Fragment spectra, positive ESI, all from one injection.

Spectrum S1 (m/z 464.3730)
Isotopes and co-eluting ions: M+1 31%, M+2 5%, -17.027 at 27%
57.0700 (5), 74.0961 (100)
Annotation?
Tentative composition C28H50NO4+. Retention time: 1244 s. CE 30.
Fragment ions: 74.0961 C4H12N+; 57.0700 C4H9+

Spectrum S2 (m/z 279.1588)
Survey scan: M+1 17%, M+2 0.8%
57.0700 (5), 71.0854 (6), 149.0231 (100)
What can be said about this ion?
Tentatively MEHP, CCCCC(CC)COC(=O)c1ccccc1C(=O)O (C16H22O4, [M+H]+). Class: Benzene and substituted derivatives. Retention time: 1245 s. CE 30.
Fragment ions: 149.0231 C8H5O3+; 71.0854 C5H11+; 57.0700 C4H9+
Ranked candidates for C16H22O4 [M+H]+: MEHP, CCCCC(CC)COC(=O)c1ccccc1C(=O)O: 0.66; Octyl hydrogen phthalate, CCCCCCCCOC(=O)c1ccccc1C(=O)O: 0.04; not listed: 0.30

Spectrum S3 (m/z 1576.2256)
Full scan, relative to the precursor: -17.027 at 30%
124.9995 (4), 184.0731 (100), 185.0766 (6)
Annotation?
[2M+H]+ of PC 36:1, C44H86NO8P. Another ion of the same compound would help confirm this. Retention time: 1253 s. CE 30.
Fragment ions: 184.0731 C5H15NO4P+; 124.9995 C2H6O4P+

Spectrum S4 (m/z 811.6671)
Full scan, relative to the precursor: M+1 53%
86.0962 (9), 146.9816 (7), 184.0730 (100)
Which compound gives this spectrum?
Likely the lipid SM 42:3;O2 (C47H91N2O6P, [M+H]+). Retention time: 1254 s. CE 30.
Fragment ions: 184.0730 C5H15NO4P+; 86.0962 C5H12N+

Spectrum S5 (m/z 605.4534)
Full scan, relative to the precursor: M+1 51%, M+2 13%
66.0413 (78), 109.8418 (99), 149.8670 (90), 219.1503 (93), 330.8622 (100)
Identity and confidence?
The ion is C35H66KO5+. Another ion of the same compound would help confirm this. Some main peaks are unassigned, so the spectrum may be mixed. Retention time: 1254 s. CE 30.

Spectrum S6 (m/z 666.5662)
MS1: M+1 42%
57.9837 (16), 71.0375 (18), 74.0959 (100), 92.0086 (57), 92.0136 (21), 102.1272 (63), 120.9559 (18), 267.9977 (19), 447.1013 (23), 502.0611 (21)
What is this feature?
Small ions: 102.1272 C6H16N+, 74.0959 C4H12N+. Retention time: 1256 s. CE 30.

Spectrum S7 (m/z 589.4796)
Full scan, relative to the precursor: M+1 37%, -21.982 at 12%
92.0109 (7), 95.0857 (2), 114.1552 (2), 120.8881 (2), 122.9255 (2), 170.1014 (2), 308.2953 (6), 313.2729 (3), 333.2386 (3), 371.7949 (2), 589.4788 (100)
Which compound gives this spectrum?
The ion is C35H66NaO5+. Another ion of the same compound would help confirm this. Retention time: 1257 s. CE 30.

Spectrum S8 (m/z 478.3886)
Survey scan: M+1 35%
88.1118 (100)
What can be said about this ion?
Tentative composition C29H52NO4+. Retention time: 1257 s. CE 30.
Fragment ions: 88.1118 C5H14N+

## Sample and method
Sample origin: Mus musculus
Mass spectrometer: Thermo Q Exactive Orbitrap
Sample metadata: time: 96 h; dose: 100 uM; genotype: wild type; strain: 3T3-L1; treatment: odd-chain fatty acid mix (FA 15:0, FA 17:0); material: differentiated adipocytes (cultured cells)
Project: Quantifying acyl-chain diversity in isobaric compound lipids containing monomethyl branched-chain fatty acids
